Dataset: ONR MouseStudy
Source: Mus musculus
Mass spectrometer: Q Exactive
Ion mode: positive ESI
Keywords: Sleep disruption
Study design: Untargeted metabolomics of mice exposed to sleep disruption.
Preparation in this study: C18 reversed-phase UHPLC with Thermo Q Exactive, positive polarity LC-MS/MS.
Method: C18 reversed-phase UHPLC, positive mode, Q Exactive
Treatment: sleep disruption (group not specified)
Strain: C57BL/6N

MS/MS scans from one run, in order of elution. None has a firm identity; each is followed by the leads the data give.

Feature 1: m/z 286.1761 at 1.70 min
70.065(18) "C4H8N+", 72.081(4), 84.081(4) "C5H10N+", 86.097(28) "C5H12N+", 116.071(100) "C5H10NO2+", 117.074(6), 129.102(4), 143.118(37) "C7H15N2O+", 144.122(3), 171.113(5) "C8H15N2O2+", 188.068(2)
ID: [M+H]+ of C13H23N3O4; a weak lead is Ala-Val-Pro, CC(N)C(=O)NC(C(=O)N1CCCC1C(=O)O)C(C)C or something close to it. Likely class: Carboxylic acids and derivatives.
Ranked candidates for C13H23N3O4 [M+H]+: Ala-Val-Pro, CC(N)C(=O)NC(C(=O)N1CCCC1C(=O)O)C(C)C 0.51; Val-Ala-Pro, CC(NC(=O)C(N)C(C)C)C(=O)N1CCCC1C(=O)O 0.04; CC(C)CC(N)C(=O)NCC(=O)N1CCCC1C(=O)O 0.04; none of these 0.41

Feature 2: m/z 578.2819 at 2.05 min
70.065(100) "C4H8N+", 72.081(19) "C4H10N+", 84.044(9) "C4H6NO+", 84.081(28) "C5H10N+", 86.096(77) "C5H12N+", 87.055(17) "C3H7N2O+", 120.081(31) "C8H10N+", 125.071(9) "C6H9N2O+", 129.102(23) "C6H13N2O+", 136.076(24) "C8H10NO+", 147.113(8) "C6H15N2O2+", 183.149(15) "C10H19N2O+", 187.143(12) "C9H19N2O2+", 195.076(12) "C9H11N2O3+", 204.134(10) "C8H18N3O3+", 266.149(9) "C13H20N3O3+", 308.160(11), 578.280(36) "C25H41N5NaO9+ (precursor)"
ID: Likely formula C25H41N5O9 ([M+Na]+, ion C25H41N5NaO9+). A better scan would help confirm this.

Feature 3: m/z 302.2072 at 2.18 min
69.070(2), 70.065(3), 75.056(12) "C2H7N2O+", 86.096(77) "C5H12N+", 87.100(4), 132.102(14) "C6H14NO2+", 143.118(100) "C7H15N2O+", 144.122(8), 162.055(5) "C9H8NO2+", 171.113(23) "C8H15N2O2+", 172.117(2), 189.123(3)
ID: [M+H]+ of C14H27N3O4; a weak lead is Gly-Leu-Ile, CCC(C)C(NC(=O)C(CC(C)C)NC(=O)CN)C(=O)O or something close to it.
Ranked candidates for C14H27N3O4 [M+H]+: Gly-Ile-Ile, CCC(C)C(NC(=O)C(NC(=O)CN)C(C)CC)C(=O)O 0.17; Gly-Leu-Ile, CCC(C)C(NC(=O)C(CC(C)C)NC(=O)CN)C(=O)O 0.05; Gly-Ile-Leu, CCC(C)C(NC(=O)CN)C(=O)NC(CC(C)C)C(=O)O 0.04; none of these 0.74

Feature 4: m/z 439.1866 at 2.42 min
70.065(14) "C4H8N+", 72.081(72) "C4H10N+", 86.097(26) "C5H12N+", 120.081(12) "C8H10N+", 147.044(43) "C9H7O2+", 201.054(100) "C12H9O3+", 202.058(11), 204.102(45) "C12H14NO2+", 256.060(68) "C14H10NO4+", 257.063(10), 291.065(13) "C18H11O4+", 292.201(27), 298.107(24) "C17H16NO4+", 323.091(61) "C19H15O5+", 324.094(13), 422.160(45) "C24H24NO6+ (NH3 lost)", 423.163(14), 439.187(81) "C24H27N2O6+ (precursor)"
ID: Likely formula C24H26N2O6 ([M+H]+, ion C24H27N2O6+).

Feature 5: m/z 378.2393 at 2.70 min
70.065(6) "C4H8N+", 72.081(40) "C4H10N+", 81.070(9) "C6H9+", 84.081(5) "C5H10N+", 86.097(20) "C5H12N+", 89.060(6), 95.049(6) "C6H7O+", 95.086(6) "C7H11+", 109.065(6) "C7H9O+", 109.101(6) "C8H13+", 120.081(100) "C8H10N+", 121.084(8), 130.065(6) "C9H8N+", 174.055(5) "C10H8NO2+", 188.071(8) "C11H10NO2+", 219.149(62) "C13H19N2O+", 220.153(9), 247.144(19) "C14H19N2O2+"
ID: [M+H]+ of C20H31N3O4; a weak lead is Phe-Leu-Val, CC(C)CC(NC(=O)C(N)Cc1ccccc1)C(=O)NC(C(=O)O)C(C)C or something close to it.

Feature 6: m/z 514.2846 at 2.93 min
70.065(53) "C4H8N+", 72.081(37) "C4H10N+", 84.081(32) "C5H10N+", 86.096(100) "C5H12N+", 116.070(13) "C5H10NO2+", 120.081(51) "C8H10N+", 126.022(88) "C2H8NO3S+", 129.102(14), 199.148(15) "C15H19+", 208.064(23) "C7H14NO4S+", 317.227(14) "C24H29+", 325.253(14) "C23H33O+", 335.236(45) "C24H31O+", 353.247(33) "C24H33O2+", 371.257(16) "C24H35O3+", 460.251(14) "C26H38NO4S+ (3 H2O lost)", 478.260(29) "C26H40NO5S+ (2 H2O lost)", 496.274(22) "C26H42NO6S+ (H2O lost)"
ID: Best ion formula, uncertain: C26H44NO7S+. A better scan would help confirm this.

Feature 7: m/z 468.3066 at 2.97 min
86.096(6) "C5H12N+", 95.060(4), 110.071(67) "C5H8N3+", 111.074(3), 156.077(100) "C6H10N3O2+", 157.081(6), 285.159(4), 343.165(4), 344.173(23), 345.177(6), 468.307(37) "C24H42N3O6+ (precursor)"
ID: Best ion formula, uncertain: C24H42N3O6+. A better scan would help confirm this.

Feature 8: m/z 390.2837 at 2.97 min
71.086(16) "C5H11+", 72.081(16), 81.070(17) "C6H9+", 86.096(22), 93.070(14) "C7H9+", 95.086(21) "C7H11+", 107.085(19) "C8H11+", 109.101(14) "C8H13+", 120.081(15), 121.101(18) "C9H13+", 145.101(16) "C11H13+", 147.117(15) "C11H15+", 149.023(100) "C8H5O3+", 159.116(15) "C12H15+", 174.149(32) "C9H20NO2+", 313.106(20), 353.247(30), 355.117(25)
ID: Best ion formula, uncertain: C20H40NO6+. A better scan would help confirm this.
